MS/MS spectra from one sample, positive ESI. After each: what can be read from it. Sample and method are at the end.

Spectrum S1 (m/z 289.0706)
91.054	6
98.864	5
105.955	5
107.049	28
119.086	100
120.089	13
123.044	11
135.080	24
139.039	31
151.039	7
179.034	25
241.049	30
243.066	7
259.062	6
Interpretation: C15H13O6+; most likely C15H12O6 as [M+H]+. No structure assigned. RT = 6.3 min

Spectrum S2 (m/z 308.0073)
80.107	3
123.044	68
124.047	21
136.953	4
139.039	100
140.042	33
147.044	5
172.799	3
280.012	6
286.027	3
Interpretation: By mass alone: 139.039 C7H7O3+, 123.044 C7H7O2+. RT = 7.2 min

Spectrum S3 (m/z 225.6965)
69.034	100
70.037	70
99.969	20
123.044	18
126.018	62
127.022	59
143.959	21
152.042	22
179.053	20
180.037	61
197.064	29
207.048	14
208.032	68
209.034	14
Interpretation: No confident match or formula. RT = 7.3 min

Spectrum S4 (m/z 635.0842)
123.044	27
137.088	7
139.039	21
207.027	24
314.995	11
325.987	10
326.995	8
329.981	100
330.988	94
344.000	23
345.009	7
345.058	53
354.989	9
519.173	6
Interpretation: By mass alone: 139.039 C7H7O3+, 123.044 C7H7O2+. RT = 7.4 min

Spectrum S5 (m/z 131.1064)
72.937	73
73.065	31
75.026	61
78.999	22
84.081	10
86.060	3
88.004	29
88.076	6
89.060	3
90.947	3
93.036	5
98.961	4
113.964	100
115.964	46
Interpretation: C7H15O2+; most likely C7H14O2 as [M+H]+. No structure assigned. Some main peaks are unassigned, so the spectrum may be mixed. RT = 7.5 min

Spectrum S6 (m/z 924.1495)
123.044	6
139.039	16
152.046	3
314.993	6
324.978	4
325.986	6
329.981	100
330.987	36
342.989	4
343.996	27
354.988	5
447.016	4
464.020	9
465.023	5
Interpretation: By mass alone: 139.039 C7H7O3+, 123.044 C7H7O2+. RT = 7.5 min

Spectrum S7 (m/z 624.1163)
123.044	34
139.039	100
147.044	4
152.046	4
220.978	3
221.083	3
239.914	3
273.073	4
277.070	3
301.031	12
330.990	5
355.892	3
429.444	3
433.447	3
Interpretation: Tentative formulas, best first: C30H26NO12S+ (82% of fragment height). By mass alone: 139.039 C7H7O3+, 123.044 C7H7O2+. RT = 7.6 min

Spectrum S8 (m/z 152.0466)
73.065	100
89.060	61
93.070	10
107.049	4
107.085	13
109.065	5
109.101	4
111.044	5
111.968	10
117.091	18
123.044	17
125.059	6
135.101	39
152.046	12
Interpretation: By mass alone: 123.044 C7H7O2+, 89.060 C4H9O2+, 73.065 C4H9O+. Often a marker: 89.060 (polyethylene glycol unit); isomers are possible. RT = 7.6 min

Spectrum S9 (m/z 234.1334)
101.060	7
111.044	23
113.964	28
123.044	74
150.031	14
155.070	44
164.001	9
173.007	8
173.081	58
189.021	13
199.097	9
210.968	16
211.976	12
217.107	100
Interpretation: [M+NH4]+ of C10H16O5; a weak lead is Lactone G (AA-DEG), O=C1CCCCC(=O)OCCOCCO1 or something close to it. (p = 0.70). RT = 7.7 min.
Possible structures for C10H16O5 [M+NH4]+ (probability): Lactone G (AA-DEG), O=C1CCCCC(=O)OCCOCCO1, p=0.49 | something else, p=0.51
Assigned peaks: 101.060 C5H9O2+ | 111.044 C6H7O2+ | 123.044 C7H7O2+ | 155.070 C8H11O3+ (loss of C2H9NO2) | 173.081 C8H13O4+ (loss of C2H7NO) | 199.097 C10H15O4+ (loss of H2O + NH3) | 217.107 C10H17O5+ (loss of NH3)

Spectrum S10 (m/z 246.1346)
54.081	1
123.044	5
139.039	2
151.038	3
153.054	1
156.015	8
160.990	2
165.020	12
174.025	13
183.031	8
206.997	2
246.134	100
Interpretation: No annotation. RT = 7.9 min

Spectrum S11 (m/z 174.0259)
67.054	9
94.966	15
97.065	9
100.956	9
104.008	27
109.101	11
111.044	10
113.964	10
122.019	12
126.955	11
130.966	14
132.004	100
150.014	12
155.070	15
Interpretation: Not annotated. RT = 8.1 min

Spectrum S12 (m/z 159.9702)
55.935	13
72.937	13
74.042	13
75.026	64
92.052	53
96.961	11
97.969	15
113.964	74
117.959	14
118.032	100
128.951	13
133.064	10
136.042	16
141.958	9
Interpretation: Reads as inorganic or metal-containing ion. (p = 0.80). RT = 8.3 min

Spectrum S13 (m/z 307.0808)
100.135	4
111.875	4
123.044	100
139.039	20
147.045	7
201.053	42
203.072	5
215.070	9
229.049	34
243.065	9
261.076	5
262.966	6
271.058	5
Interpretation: C15H15O7+; most likely C15H14O7 as [M+H]+. No structure assigned. (p = 0.80). RT = 8.7 min.
Assigned peaks: 123.044 C7H7O2+ | 139.039 C7H7O3+ | 147.045 C9H7O2+ | 201.053 C12H9O3+ | 215.070 C13H11O3+ (loss of C2H4O4) | 229.049 C13H9O4+ (loss of C2H6O3) | 243.065 C14H11O4+ (loss of CH2O2 + H2O) | 261.076 C14H13O5+ (loss of CH2O2)

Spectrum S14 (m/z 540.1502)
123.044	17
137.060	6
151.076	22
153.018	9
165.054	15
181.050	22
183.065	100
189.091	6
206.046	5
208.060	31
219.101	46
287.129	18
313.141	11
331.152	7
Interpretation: By mass alone: 151.076 C9H11O2+, 123.044 C7H7O2+. RT = 8.8 min

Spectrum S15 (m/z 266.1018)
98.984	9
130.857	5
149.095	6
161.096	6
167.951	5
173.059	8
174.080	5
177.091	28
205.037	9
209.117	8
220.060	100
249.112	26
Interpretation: Tentative formulas, best first: C13H16NO5+ (54% of fragment height). Top candidate: [M+H]+ of C13H15NO5. If C13H16NO5+: fragments: 220.060 C11H10NO4+, 177.091 C11H13O2+, 173.059 C11H9O2+, 161.096 C11H13O+. Neutral losses: C2H6O to 220.060. RT = 8.9 min

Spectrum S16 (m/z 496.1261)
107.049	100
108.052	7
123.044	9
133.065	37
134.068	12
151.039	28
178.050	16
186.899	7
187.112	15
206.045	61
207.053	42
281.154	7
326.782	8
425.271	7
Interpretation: By mass alone: 123.044 C7H7O2+, 107.049 C7H7O+. RT = 9.5 min

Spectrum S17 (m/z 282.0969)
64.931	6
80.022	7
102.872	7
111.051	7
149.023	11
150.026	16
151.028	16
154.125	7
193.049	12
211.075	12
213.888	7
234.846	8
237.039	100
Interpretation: Tentative formulas, best first: C13H16NO6+ (36% of fragment height). Neutral losses: C2H7N to 237.039. RT = 9.6 min

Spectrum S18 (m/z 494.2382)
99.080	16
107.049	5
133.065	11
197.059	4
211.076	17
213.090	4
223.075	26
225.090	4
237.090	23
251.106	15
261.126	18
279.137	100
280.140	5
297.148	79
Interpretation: The ion is C25H36NO9+. (p = 1.00). RT = 9.6 min.
Assigned peaks: 99.080 C6H11O+ | 107.049 C7H7O+ | 133.065 C9H9O+ | 197.059 C13H9O2+ | 211.076 C14H11O2+ | 223.075 C15H11O2+ | 237.090 C16H13O2+ | 251.106 C17H15O2+ | 261.126 C19H17O+ | 297.148 C19H21O3+

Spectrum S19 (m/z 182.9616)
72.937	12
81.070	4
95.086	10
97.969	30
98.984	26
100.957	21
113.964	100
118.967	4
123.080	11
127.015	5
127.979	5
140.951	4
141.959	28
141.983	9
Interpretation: Reads as inorganic or metal-containing ion. (p = 0.80). RT = 10.1 min

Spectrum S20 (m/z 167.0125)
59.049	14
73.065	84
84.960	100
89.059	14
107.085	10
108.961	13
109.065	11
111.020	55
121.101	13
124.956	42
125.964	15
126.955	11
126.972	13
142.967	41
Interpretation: By mass alone: 59.049 C3H7O+. RT = 10.5 min

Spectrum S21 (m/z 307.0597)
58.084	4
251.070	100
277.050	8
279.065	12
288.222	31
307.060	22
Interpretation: The ion is C18H11O5+. (p = 0.92). RT = 10.8 min.
Possible structures (probability): Atromentin, O=C1C(O)=C(c2ccc(O)cc2)C(=O)C(O)=C1c1ccc(O)cc1 as [M+H-H2O]+, p=0.30 | 4-oxo-3-phenylchromene-2,5,6-tricarbaldehyde, O=Cc1ccc2oc(C=O)c(-c3ccccc3)c(=O)c2c1C=O as [M+H]+, p=0.04 | O=C1C=CC(=O)C(c2c3c(cc4c2C(=O)C=CC4=O)COC3)=C1 as [M+H]+, p=0.03 | something else, p=0.63
Assigned peaks: 251.070 C16H11O3+ (loss of C2O2) | 279.065 C17H11O4+ (loss of CO) | 307.060 C18H11O5+ precursor

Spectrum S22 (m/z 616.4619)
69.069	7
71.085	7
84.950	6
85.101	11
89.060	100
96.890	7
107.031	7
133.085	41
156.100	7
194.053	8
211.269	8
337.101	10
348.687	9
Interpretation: [M+NH4]+ of C30H62O11; a weak lead is CCCCCCCCCCOCCOCCOCCOCCOCCOCCOCCOCCOCCOCCO or something close to it. (p = 0.57). RT = 10.8 min.
Possible structures for C30H62O11 [M+NH4]+ (probability): CCCCCCCCCCOCCOCCOCCOCCOCCOCCOCCOCCOCCOCCO, p=0.57 | something else, p=0.43
Assigned peaks: 69.069 C5H9+ | 71.085 C5H11+ | 85.101 C6H13+ | 89.060 C4H9O2+ | 133.085 C6H13O3+

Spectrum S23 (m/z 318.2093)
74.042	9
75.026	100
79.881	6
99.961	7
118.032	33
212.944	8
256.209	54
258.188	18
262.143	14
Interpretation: Best ion formula, uncertain: C16H32NO3S+. (p = 0.63). RT = 11.3 min.
Assigned peaks: 75.026 C3H7S+ | 118.032 C4H8NOS+ | 256.209 C15H30NS+ (loss of CH2O3) | 258.188 C14H28NOS+ (loss of C2H4O2)

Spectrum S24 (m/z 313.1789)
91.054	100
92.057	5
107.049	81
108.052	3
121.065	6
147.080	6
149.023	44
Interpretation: C20H25O3+; most likely C20H24O3 as [M+H]+. No structure assigned. (p = 0.85). RT = 11.3 min.
Assigned peaks: 91.054 C7H7+ | 107.049 C7H7O+ | 121.065 C8H9O+ | 147.080 C10H11O+ | 149.023 C8H5O3+

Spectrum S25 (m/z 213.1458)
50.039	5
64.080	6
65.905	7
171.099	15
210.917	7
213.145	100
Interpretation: The ion is C10H22NaO3+. Another ion of the same compound would help confirm this. RT = 12.8 min

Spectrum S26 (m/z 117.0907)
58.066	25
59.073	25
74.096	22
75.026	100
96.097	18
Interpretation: Best ion formula, uncertain: C6H13O2+. Some main peaks are unassigned, so the spectrum may be mixed. RT = 13.2 min

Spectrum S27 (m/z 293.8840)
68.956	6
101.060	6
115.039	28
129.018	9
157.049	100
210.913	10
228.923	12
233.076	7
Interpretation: Not annotated. RT = 14.4 min

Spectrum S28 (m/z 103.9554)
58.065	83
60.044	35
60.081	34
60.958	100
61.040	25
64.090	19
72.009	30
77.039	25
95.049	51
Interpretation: Unknown. RT = 14.5 min

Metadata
Listed for the study as a whole: Aspergillaceae sp., Meruliaceae sp.
Acquired on: Q Exactive Plus
Material: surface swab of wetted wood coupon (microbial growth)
Extract: ethanol swab extract
Method: reverse phase LC-MS/MS, Q Exactive Plus
Dataset: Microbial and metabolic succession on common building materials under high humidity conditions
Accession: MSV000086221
